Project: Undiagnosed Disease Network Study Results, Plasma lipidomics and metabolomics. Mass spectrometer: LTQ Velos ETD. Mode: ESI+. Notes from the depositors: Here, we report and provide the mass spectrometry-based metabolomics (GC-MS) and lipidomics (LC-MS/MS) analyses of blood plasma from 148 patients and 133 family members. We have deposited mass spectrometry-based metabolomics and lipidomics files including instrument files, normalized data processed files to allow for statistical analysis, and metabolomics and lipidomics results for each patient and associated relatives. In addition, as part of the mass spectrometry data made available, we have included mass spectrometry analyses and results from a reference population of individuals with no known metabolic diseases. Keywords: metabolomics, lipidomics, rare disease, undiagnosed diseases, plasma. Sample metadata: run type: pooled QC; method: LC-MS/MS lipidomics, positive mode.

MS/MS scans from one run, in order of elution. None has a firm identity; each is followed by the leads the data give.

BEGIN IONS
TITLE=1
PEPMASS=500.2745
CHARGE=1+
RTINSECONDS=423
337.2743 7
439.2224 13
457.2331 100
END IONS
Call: A weak lead: LPE 18:2, C23H44NO7P, [M+Na]+. (p = 0.53).
Peak assignments: 337.2743 = C21H37O3+ | 439.2224 = C21H37NaO6P+ loss of C2H7NO | 457.2331 = C21H39NaO7P+ loss of C2H5N

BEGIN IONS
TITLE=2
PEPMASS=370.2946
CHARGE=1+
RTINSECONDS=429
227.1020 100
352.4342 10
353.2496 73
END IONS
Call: Ion formula C21H40NO4+; adduct and structure open. A better scan would help confirm this. Much of the strong signal is not assigned to this ion.

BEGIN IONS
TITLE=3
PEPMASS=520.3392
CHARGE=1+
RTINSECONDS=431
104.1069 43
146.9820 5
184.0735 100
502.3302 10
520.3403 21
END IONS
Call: C26H51NO7P+; most likely C26H50NO7P as [M+H]+. No structure assigned. (p = 0.96).
Peak assignments: 104.1069 = C5H14NO+ | 184.0735 = C5H15NO4P+ | 502.3302 = C26H49NO6P+ loss of H2O | 520.3403 = C26H51NO7P+ precursor

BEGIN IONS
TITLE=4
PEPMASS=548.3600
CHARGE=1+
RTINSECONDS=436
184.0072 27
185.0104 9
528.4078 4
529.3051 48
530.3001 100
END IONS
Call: Best ion formula, uncertain: C28H53NO7P+. The selected precursor is its M+2 isotope peak.

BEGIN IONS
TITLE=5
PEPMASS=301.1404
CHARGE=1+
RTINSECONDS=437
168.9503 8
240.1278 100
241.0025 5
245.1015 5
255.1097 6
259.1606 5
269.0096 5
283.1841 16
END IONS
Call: Ion formula C16H22NaO4+; adduct and structure open. This ion alone may not settle the call. Much of the strong signal is not assigned to this ion.

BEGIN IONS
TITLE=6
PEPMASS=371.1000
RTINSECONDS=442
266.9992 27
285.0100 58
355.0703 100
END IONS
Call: Reads as siloxane background ion. A better scan would help confirm this. (p = 0.92)

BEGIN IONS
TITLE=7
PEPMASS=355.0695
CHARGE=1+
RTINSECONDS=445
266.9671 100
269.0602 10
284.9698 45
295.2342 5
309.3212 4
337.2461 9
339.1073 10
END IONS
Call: Reads as siloxane background ion. A better scan would help confirm this. (p = 0.93)

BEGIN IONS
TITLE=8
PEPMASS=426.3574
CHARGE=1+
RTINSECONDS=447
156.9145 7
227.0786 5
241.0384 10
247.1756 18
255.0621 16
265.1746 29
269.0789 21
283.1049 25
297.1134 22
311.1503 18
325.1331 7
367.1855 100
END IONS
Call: Best ion formula, uncertain: C25H48NO4+. Much of the strong signal is not assigned to this ion.

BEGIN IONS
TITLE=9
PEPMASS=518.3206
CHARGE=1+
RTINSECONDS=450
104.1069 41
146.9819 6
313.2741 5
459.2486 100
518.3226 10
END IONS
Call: Probably LPC 16:0, C24H50NO7P, as [M+Na]+. (p = 0.73).
Peak assignments: 104.1069 = C5H14NO+ | 146.9819 = C2H5NaO4P+ | 313.2741 = C19H37O3+ | 459.2486 = C21H41NaO7P+ loss of C3H9N | 518.3226 = C24H50NNaO7P+ precursor

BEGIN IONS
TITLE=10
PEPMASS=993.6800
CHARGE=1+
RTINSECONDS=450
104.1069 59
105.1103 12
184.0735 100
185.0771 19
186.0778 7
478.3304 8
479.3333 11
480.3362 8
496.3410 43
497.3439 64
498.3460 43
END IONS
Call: Best ion formula, uncertain: C48H101N2O14P2+. The selected precursor is its M+2 isotope peak. (p = 0.73)

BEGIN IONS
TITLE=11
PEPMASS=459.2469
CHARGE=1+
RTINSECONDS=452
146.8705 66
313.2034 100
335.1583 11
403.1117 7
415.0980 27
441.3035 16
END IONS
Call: Best ion formula, uncertain: C21H41NaO7P+. A better scan would help confirm this.

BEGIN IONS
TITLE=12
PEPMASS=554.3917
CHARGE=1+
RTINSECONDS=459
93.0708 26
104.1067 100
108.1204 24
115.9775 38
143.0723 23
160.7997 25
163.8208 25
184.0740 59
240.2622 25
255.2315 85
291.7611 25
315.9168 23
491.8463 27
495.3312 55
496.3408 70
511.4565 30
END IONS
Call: Best ion formula, uncertain: C26H57N3O7P+. A better scan would help confirm this. (p = 0.71).
Peak assignments: 93.0708 = C7H9+ | 104.1067 = C5H14NO+ | 184.0740 = C5H15NO4P+ | 255.2315 = C16H31O2+ | 496.3408 = C24H51NO7P+ loss of C2H6N2

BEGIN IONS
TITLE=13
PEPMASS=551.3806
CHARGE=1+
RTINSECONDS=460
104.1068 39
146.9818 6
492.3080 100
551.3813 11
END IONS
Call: Precursor loses C3H9N to 492.3080. Low-mass fragments fit 104.1068 C5H14NO+. Commonly read as 104.1068 (choline), though other structures fit.

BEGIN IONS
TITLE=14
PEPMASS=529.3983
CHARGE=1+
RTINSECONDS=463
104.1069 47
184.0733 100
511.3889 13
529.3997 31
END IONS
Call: Precursor loses H2O to 511.3889. Tentative formulas, best first: C32H53N2O4+ (score 0.59, explains 89%); C25H58N2O7P+ (score 0.37, explains 96%). The first would be C32H52N2O4 as [M+H]+. Under C32H53N2O4+: main product ions: 511.3889 C32H51N2O3+, 104.1069 C5H14NO+.

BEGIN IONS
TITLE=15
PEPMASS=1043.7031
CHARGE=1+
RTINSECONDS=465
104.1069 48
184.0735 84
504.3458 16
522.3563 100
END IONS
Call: Ion formula C52H105N2O14P2+; adduct and structure open. Class: Glycerophospholipids. (p = 0.99).
Peak assignments: 104.1069 = C5H14NO+ | 184.0735 = C5H15NO4P+
